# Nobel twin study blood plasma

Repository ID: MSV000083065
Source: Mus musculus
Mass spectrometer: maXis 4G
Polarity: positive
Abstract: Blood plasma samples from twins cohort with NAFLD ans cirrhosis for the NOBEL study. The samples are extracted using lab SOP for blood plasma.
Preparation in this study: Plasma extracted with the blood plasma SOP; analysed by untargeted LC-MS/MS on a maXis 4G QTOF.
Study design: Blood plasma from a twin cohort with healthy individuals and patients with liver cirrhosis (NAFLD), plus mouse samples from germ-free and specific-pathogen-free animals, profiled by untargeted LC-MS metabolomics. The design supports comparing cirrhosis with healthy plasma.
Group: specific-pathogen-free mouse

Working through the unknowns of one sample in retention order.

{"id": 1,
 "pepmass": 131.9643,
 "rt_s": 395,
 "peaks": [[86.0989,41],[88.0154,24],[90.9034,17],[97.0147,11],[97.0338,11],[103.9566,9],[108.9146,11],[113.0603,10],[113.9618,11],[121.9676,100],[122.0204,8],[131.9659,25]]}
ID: Likely inorganic or metal-containing ion. (p = 0.80)

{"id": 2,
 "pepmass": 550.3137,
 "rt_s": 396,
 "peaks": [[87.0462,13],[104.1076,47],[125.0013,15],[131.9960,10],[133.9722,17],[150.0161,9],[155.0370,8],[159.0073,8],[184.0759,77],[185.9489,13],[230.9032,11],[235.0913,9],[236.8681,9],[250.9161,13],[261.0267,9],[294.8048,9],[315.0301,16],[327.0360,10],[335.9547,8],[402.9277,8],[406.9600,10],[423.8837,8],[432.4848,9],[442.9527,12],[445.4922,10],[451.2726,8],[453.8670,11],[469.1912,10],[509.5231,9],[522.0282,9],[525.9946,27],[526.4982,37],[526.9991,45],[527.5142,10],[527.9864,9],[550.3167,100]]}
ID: Tentative composition C26H49NO9P+.

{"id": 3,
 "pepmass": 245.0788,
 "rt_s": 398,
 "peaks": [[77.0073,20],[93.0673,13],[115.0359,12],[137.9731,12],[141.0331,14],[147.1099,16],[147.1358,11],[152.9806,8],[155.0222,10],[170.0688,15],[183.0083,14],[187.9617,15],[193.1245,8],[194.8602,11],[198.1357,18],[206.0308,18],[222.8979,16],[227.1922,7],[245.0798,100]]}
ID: Tentative composition C12H14NaO4+. Another ion of the same compound would help confirm this.

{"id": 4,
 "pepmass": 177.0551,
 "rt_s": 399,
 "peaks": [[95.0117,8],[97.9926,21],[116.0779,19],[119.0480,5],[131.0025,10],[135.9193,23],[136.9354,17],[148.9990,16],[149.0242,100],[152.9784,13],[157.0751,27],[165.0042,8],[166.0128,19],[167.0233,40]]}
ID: Ion formula C10H9O3+; adduct and structure open. A better scan would help confirm this. Much of the strong signal is not assigned to this ion.

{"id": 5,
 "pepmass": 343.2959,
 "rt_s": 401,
 "peaks": [[100.9912,7],[111.1132,10],[113.0607,10,"C6H9O2+"],[116.9501,8],[127.1109,8],[140.9767,8],[146.0383,6],[166.0816,6],[170.9959,5],[178.0204,10],[179.0767,7],[183.1778,12],[189.9728,6],[194.0916,6],[211.0659,8],[213.0039,8],[240.2328,100,"C15H30NO+"],[241.2379,45],[243.0258,8],[255.0890,6],[258.0540,7],[258.9119,7],[259.8455,7],[262.0499,7],[268.9886,6],[277.0851,7],[281.1102,7],[281.9934,8],[283.0937,6],[285.9810,7],[315.8458,6],[323.9070,6],[324.9360,8],[326.1862,7],[341.1577,6],[343.2978,27,"precursor"]]}
ID: Tentative composition C19H39N2O3+. (p = 0.89)

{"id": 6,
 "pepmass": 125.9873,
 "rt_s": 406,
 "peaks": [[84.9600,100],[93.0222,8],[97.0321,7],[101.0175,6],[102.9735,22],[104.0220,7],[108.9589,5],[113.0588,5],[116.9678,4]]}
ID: Likely inorganic or metal-containing ion. (p = 0.80)

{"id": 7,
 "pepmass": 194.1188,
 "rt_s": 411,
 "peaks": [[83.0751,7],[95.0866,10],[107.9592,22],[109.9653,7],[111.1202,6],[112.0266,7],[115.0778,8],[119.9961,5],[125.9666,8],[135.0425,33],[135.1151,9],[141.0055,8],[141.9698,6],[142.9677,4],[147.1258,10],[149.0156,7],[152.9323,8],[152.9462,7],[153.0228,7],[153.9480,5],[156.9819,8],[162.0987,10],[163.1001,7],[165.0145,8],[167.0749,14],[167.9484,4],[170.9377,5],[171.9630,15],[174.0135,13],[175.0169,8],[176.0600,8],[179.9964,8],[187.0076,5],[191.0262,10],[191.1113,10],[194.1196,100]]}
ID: Tentative composition C11H16NO2+. A better scan would help confirm this.

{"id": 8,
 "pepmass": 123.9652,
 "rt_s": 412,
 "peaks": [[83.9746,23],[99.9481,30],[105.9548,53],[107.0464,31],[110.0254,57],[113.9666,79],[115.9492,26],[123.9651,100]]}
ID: Likely inorganic or metal-containing ion. (p = 0.65)

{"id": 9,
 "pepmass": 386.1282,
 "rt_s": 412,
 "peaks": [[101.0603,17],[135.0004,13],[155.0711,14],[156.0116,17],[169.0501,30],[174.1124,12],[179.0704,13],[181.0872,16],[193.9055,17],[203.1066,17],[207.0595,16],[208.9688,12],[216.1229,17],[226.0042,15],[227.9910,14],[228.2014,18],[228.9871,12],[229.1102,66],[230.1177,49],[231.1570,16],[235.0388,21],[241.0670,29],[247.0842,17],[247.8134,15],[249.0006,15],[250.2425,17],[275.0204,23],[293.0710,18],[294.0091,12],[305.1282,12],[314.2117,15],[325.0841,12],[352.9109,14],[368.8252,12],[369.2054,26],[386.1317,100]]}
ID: Small ions: 101.0603 C5H9O2+. No confident formula. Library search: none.

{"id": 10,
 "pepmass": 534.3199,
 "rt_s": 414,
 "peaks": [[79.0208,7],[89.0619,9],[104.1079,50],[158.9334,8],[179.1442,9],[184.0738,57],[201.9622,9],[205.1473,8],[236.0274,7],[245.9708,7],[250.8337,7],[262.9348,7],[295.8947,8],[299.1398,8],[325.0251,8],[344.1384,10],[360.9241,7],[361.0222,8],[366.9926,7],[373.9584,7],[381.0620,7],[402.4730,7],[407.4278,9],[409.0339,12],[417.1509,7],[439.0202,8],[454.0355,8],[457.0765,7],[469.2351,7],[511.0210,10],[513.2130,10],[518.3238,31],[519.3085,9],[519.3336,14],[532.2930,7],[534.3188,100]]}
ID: Tentative composition C26H49NO8P+.

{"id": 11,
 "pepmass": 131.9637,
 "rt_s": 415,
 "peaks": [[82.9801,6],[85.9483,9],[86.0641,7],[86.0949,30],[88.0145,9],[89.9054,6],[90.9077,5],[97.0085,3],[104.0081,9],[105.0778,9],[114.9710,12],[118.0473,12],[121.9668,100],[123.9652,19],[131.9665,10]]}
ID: Likely inorganic or metal-containing ion. A better scan would help confirm this. (p = 0.78)

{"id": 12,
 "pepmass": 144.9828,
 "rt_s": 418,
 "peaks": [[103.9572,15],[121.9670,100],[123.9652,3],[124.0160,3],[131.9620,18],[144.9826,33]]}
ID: Likely inorganic or metal-containing ion. (p = 0.80)

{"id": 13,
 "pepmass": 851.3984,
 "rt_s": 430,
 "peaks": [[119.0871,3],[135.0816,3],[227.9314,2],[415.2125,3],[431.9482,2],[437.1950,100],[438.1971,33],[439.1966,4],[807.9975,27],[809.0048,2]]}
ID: Tentative composition C48H60NaO12+. (p = 0.79)

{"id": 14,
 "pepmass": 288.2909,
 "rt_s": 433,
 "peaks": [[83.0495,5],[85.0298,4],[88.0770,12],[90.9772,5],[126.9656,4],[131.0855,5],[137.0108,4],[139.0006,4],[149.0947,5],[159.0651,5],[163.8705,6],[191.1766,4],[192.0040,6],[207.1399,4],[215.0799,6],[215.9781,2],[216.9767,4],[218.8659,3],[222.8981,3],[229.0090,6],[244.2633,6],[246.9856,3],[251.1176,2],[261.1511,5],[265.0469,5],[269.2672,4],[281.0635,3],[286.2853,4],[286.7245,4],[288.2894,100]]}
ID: Small ions: 88.0770 C4H10NO+, 85.0298 C4H5O2+. No confident formula. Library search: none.

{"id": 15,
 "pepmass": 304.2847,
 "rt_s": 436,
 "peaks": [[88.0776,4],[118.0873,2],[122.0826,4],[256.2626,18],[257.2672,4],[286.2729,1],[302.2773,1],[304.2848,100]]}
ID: Tentative composition C17H38NO3+. A better scan would help confirm this.

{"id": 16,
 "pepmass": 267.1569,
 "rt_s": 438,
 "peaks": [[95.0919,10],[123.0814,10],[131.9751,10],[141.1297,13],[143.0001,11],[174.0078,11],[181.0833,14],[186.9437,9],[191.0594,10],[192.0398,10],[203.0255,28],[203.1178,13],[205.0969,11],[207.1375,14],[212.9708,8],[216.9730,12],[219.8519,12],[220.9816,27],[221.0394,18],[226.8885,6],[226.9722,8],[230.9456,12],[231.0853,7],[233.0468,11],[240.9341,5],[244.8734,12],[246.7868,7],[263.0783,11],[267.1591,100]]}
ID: Ion formula C13H24NaO4+; adduct and structure open. Another ion of the same compound would help confirm this. Much of the strong signal is not assigned to this ion.
